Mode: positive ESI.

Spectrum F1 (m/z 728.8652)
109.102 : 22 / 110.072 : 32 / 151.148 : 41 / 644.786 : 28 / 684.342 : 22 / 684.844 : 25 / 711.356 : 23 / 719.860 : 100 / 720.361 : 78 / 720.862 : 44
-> By mass alone: 151.148 C11H19+, 110.072 C5H8N3+, 109.102 C8H13+. tR 654 s.

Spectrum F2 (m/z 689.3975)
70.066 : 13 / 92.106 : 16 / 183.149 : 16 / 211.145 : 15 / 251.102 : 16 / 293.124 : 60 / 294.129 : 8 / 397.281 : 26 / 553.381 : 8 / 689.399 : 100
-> Ion formula probably C33H53N8O8+. Confidence 0.69. tR 655 s.
Annotated peaks: 689.399 C33H53N8O8+ (precursor) | 293.124 C12H21O8+ | 211.145 C11H19N2O2+ | 183.149 C10H19N2O+ | 70.066 C4H8N+

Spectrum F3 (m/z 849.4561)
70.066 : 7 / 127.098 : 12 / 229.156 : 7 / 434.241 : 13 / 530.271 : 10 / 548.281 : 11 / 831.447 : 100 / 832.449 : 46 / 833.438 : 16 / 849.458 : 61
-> Neutral losses: H2O to 831.447. By mass alone: 127.098 C5H11N4+, 70.066 C4H8N+. tR 655 s.

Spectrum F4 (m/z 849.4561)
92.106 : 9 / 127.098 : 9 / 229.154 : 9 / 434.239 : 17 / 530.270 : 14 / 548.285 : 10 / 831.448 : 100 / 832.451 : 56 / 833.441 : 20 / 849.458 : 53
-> Neutral losses: H2O to 831.448. By mass alone: 127.098 C5H11N4+. tR 656 s.

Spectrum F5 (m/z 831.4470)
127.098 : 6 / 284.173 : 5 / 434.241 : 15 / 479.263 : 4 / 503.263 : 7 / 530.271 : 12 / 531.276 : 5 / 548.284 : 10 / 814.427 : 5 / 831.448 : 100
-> By mass alone: 127.098 C5H11N4+. tR 657 s.

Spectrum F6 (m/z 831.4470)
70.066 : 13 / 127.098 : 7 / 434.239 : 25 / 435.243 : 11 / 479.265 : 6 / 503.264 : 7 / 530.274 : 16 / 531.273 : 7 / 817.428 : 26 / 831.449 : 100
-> By mass alone: 127.098 C5H11N4+, 70.066 C4H8N+. tR 657 s.

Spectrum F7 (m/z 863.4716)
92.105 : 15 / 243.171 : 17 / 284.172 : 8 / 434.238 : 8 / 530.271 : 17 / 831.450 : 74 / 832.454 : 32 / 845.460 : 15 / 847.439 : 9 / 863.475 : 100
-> Neutral losses: CH4O to 831.450. tR 657 s.

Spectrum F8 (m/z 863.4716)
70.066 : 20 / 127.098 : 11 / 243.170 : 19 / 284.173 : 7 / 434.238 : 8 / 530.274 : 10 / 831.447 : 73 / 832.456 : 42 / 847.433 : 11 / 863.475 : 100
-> Neutral losses: CH4O to 831.447. By mass alone: 127.098 C5H11N4+, 70.066 C4H8N+. tR 657 s.

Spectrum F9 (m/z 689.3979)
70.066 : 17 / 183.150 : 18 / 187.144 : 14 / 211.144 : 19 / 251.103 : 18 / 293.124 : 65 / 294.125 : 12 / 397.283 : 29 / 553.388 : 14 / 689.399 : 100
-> Ion formula probably C33H53N8O8+. Confidence 0.69. tR 658 s.
Annotated peaks: 689.399 C33H53N8O8+ (precursor) | 293.124 C12H21O8+ | 211.144 C11H19N2O2+ | 187.144 C9H19N2O2+ | 183.150 C10H19N2O+ | 70.066 C4H8N+

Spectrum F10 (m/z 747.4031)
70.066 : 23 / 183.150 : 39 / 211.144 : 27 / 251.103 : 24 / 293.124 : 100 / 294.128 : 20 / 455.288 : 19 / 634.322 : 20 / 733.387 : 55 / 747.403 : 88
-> C35H55N8O10+; most likely C35H54N8O10 as [M+H]+. No structure assigned. Class: Carboxylic acids and derivatives. Confidence 0.90. tR 658 s.
Annotated peaks: 747.403 C35H55N8O10+ (precursor) | 634.322 C29H44N7O9+ (loss of C6H11NO) | 251.103 C12H15N2O4+ | 211.144 C11H19N2O2+ | 183.150 C10H19N2O+ | 70.066 C4H8N+

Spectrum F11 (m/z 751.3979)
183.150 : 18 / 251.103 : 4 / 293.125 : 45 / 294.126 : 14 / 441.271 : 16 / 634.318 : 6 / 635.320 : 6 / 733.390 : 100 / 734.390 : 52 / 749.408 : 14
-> Ion formula probably C34H55N8O11+. Confidence 0.51. tR 659 s.
Annotated peaks: 733.390 C34H53N8O10+ (loss of H2O) | 183.150 C10H19N2O+

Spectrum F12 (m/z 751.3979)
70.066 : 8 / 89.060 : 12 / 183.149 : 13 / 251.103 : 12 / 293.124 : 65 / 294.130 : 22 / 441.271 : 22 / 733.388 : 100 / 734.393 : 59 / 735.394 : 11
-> Ion formula probably C34H55N8O11+. Confidence 0.51. tR 659 s.
Annotated peaks: 733.388 C34H53N8O10+ (loss of H2O) | 294.130 C10H20N3O7+ | 293.124 C12H21O8+ | 251.103 C12H15N2O4+ | 89.060 C4H9O2+ | 70.066 C4H8N+

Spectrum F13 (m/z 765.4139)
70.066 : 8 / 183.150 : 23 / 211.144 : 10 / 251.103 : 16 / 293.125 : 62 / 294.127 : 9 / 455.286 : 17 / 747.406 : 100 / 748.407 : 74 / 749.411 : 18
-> Ion formula probably C35H57N8O11+. This ion alone may not settle the call. Confidence 0.69. tR 660 s.
Annotated peaks: 747.406 C35H55N8O10+ (loss of H2O) | 251.103 C12H15N2O4+ | 211.144 C11H19N2O2+ | 183.150 C10H19N2O+ | 70.066 C4H8N+

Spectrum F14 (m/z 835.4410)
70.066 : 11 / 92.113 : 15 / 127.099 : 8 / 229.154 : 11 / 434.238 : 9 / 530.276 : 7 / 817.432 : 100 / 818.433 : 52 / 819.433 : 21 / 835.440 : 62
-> Neutral losses: H2O to 817.432. By mass alone: 127.099 C5H11N4+, 70.066 C4H8N+. tR 661 s.

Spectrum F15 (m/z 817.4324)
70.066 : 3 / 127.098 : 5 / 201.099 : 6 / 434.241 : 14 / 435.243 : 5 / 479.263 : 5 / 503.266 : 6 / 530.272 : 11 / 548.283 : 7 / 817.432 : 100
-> By mass alone: 127.098 C5H11N4+, 70.066 C4H8N+. tR 663 s.

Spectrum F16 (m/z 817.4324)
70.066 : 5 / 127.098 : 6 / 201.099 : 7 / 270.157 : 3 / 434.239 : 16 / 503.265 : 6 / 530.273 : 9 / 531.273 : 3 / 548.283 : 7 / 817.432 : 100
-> By mass alone: 127.098 C5H11N4+, 70.066 C4H8N+. tR 663 s.

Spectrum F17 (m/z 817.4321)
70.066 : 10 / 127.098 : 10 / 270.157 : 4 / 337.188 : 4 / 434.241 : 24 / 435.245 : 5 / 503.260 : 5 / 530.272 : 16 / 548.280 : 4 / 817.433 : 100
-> By mass alone: 127.098 C5H11N4+, 70.066 C4H8N+. tR 665 s.

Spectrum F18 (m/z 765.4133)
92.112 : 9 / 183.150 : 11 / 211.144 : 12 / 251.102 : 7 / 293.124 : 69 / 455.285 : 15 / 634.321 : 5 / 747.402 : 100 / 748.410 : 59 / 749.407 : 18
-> Ion formula probably C35H57N8O11+. This ion alone may not settle the call. tR 665 s.

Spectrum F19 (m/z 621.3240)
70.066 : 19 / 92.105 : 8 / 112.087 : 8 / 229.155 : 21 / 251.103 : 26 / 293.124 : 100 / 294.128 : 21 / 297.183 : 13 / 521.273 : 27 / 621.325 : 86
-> By mass alone: 112.087 C5H10N3+, 70.066 C4H8N+. tR 666 s.

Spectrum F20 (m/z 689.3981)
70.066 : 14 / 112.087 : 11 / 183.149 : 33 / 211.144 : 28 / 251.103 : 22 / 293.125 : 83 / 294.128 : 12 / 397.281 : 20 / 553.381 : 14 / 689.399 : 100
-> Ion formula probably C33H53N8O8+. Confidence 0.69. tR 667 s.
Annotated peaks: 689.399 C33H53N8O8+ (precursor) | 397.281 C19H41O8+ | 251.103 C12H15N2O4+ | 211.144 C11H19N2O2+ | 183.149 C10H19N2O+ | 112.087 C5H10N3+ | 70.066 C4H8N+

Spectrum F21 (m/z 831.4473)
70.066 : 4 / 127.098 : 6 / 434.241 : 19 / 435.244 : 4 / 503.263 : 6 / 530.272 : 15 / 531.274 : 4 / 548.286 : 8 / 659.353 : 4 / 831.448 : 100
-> By mass alone: 127.098 C5H11N4+, 70.066 C4H8N+. tR 669 s.

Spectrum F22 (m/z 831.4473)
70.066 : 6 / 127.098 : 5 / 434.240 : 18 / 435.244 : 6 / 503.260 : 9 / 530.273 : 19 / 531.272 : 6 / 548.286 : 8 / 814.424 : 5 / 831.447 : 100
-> Neutral losses: NH3 to 814.424. By mass alone: 127.098 C5H11N4+, 70.066 C4H8N+. tR 669 s.

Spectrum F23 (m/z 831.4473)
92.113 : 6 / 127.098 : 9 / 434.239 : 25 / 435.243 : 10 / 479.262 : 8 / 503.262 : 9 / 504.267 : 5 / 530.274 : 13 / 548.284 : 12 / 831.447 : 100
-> By mass alone: 127.098 C5H11N4+. tR 669 s.

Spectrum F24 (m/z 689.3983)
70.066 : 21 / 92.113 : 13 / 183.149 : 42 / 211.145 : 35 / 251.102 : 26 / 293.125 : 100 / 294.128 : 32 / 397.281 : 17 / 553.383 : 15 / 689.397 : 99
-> Ion formula probably C33H53N8O8+. Confidence 0.69. tR 672 s.
Annotated peaks: 689.397 C33H53N8O8+ (precursor) | 553.383 C26H49N8O5+ (loss of C7H4O3) | 251.102 C8H11N8O2+ | 211.145 C11H19N2O2+ | 183.149 C10H19N2O+ | 70.066 C4H8N+

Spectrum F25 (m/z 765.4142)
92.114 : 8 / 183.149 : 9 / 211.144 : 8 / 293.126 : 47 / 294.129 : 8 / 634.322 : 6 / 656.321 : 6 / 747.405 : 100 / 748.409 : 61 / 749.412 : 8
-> Ion formula probably C35H57N8O11+. This ion alone may not settle the call. Confidence 0.67. tR 673 s.
Annotated peaks: 747.405 C35H55N8O10+ (loss of H2O) | 634.322 C29H44N7O9+ (loss of C6H13NO2) | 183.149 C10H19N2O+

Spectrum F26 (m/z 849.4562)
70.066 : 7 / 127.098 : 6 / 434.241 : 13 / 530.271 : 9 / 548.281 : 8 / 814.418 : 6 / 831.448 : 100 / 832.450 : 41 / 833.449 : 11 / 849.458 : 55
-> Neutral losses: H2O to 831.448. By mass alone: 127.098 C5H11N4+, 70.066 C4H8N+. tR 673 s.

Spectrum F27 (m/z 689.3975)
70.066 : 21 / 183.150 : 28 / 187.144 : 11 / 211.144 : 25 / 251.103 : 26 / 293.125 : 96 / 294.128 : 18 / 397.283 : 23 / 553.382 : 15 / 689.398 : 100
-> Ion formula probably C33H53N8O8+. Confidence 0.69. tR 679 s.
Annotated peaks: 689.398 C33H53N8O8+ (precursor) | 251.103 C12H15N2O4+ | 187.144 C9H19N2O2+ | 183.150 C10H19N2O+ | 70.066 C4H8N+

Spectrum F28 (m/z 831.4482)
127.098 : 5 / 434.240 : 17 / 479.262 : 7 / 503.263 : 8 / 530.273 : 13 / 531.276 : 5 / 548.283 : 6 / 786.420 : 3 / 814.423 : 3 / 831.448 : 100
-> Ion formula probably C40H60N10NaO8+. This ion alone may not settle the call. Confidence 0.51. tR 681 s.
Annotated peaks: 831.448 C40H60N10NaO8+ (precursor) | 814.423 C40H57N9NaO8+ (loss of NH3) | 127.098 C5H11N4+

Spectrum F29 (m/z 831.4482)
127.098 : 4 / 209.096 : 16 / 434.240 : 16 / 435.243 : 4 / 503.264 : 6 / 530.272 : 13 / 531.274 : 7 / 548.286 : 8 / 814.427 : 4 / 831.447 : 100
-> Ion formula probably C40H60N10NaO8+. This ion alone may not settle the call. Confidence 0.57. tR 681 s.
Annotated peaks: 831.447 C40H60N10NaO8+ (precursor) | 814.427 C40H57N9NaO8+ (loss of NH3) | 209.096 C15H13O+ | 127.098 C5H11N4+

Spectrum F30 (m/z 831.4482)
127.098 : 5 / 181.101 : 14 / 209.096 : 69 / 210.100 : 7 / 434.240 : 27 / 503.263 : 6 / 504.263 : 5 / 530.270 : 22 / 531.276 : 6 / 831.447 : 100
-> Ion formula probably C40H60N10NaO8+. This ion alone may not settle the call. Confidence 0.54. tR 681 s.
Annotated peaks: 831.447 C40H60N10NaO8+ (precursor) | 209.096 C15H13O+ | 181.101 C14H13+ | 127.098 C5H11N4+

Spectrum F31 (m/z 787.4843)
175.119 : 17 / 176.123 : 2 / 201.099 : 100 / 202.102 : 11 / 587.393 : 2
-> Ion formula probably C38H63N10O8+. Class: Carboxylic acids and derivatives. This scan alone may not settle the call. Confidence 0.86. tR 687 s.
Annotated peaks: 201.099 C7H13N4O3+ | 175.119 C6H15N4O2+

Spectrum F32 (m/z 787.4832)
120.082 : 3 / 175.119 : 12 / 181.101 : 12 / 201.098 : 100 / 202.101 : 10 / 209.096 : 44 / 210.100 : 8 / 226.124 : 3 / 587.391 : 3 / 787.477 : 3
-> C38H63N10O8+; most likely C38H62N10O8 as [M+H]+. No structure assigned. Class: Carboxylic acids and derivatives. This scan alone may not settle the call. Confidence 0.77. tR 698 s.
Annotated peaks: 787.477 C38H63N10O8+ (precursor) | 209.096 C15H13O+ | 201.098 C7H13N4O3+ | 181.101 C14H13+ | 175.119 C6H15N4O2+

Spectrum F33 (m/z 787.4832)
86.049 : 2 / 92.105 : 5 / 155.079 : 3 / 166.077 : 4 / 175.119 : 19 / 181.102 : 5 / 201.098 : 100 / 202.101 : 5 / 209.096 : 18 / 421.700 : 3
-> Ion formula C38H63N10O8+; adduct and structure open. Class: Carboxylic acids and derivatives. This scan alone may not settle the call. Confidence 0.91. tR 698 s.
Annotated peaks: 209.096 C13H11N3+• | 201.098 C7H13N4O3+ | 181.102 C14H13+ | 175.119 C6H15N4O2+

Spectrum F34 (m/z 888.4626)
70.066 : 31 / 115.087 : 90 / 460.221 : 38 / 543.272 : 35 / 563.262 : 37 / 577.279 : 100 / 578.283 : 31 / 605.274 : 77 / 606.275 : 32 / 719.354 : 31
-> By mass alone: 115.087 C5H11N2O+, 70.066 C4H8N+. tR 778 s.

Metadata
Species: Theonella swinhoei
Instrument: Q Exactive
Study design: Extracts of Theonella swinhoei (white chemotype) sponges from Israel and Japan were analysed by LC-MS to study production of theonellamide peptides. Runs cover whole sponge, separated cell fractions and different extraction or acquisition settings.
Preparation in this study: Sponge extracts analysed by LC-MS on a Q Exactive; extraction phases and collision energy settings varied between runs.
Project: Theonella swinhoei (white chemotype)
Accession: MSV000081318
